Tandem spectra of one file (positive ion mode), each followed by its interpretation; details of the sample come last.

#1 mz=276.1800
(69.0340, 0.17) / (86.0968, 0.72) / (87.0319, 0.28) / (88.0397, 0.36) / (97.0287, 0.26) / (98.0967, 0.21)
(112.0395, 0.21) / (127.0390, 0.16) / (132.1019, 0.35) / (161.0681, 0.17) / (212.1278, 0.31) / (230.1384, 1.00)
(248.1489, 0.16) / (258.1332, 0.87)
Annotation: Likely inorganic or metal-containing ion. This scan alone may not settle the call. Estimated probability 0.78. It comes off at 29 s.

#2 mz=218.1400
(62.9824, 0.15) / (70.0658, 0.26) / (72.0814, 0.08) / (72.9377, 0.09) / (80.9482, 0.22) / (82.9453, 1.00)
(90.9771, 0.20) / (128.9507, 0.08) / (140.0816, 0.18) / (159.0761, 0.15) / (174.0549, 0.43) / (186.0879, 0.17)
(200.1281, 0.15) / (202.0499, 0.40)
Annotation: The ion is C10H20NO4+. This scan alone may not settle the call. Much of the strong signal is not assigned to this ion. It comes off at 30 s.

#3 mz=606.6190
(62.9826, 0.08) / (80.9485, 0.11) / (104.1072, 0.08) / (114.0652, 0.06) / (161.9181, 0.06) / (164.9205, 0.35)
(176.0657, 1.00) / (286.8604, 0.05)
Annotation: Likely inorganic or metal-containing ion. This scan alone may not settle the call. Estimated probability 0.78. It comes off at 30 s.

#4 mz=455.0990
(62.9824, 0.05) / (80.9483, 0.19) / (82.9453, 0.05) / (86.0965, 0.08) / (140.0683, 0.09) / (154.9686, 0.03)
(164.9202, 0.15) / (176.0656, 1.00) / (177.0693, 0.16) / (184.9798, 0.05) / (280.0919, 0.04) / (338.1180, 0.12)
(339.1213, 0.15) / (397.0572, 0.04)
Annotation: Likely inorganic or metal-containing ion. This scan alone may not settle the call. Estimated probability 0.78. It comes off at 30 s.

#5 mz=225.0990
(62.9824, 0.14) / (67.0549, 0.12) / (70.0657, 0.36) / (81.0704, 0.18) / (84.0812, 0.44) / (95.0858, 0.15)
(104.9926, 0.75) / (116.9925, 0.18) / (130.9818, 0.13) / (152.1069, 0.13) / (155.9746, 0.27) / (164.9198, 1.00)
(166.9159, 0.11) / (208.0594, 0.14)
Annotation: Likely inorganic or metal-containing ion. This scan alone may not settle the call. Estimated probability 0.78. It comes off at 30 s.

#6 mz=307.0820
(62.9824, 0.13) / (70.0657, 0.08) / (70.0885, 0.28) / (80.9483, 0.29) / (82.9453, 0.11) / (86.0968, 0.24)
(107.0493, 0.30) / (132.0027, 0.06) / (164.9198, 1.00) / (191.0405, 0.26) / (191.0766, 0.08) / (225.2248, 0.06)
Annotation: By mass alone: 86.0968 C5H12N+, 70.0657 C4H8N+. Possible markers: 86.0968 (leucine or isoleucine immonium). It comes off at 30 s.

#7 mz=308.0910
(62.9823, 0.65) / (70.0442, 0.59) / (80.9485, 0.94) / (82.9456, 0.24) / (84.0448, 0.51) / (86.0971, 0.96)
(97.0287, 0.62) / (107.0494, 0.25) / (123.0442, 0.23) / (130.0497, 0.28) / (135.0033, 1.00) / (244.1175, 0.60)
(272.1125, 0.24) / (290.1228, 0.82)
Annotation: Likely formula C10H17N3O6S ([M+H]+, ion C10H18N3O6S+). It comes off at 30 s.

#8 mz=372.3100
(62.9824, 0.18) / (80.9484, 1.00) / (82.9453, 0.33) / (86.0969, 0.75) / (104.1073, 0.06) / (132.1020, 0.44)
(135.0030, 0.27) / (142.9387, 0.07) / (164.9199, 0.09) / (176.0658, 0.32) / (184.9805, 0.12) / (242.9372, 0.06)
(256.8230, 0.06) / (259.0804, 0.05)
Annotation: Ion formula probably C21H42NO4+. Much of the strong signal is not assigned to this ion. It comes off at 31 s.

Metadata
Organism: Papio
Mass spectrometer: Q Exactive
Preparation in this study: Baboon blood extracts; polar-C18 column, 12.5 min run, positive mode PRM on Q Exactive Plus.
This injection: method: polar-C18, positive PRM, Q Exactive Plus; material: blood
Project: Massive UTEP BB Pos PRM 04192019
MassIVE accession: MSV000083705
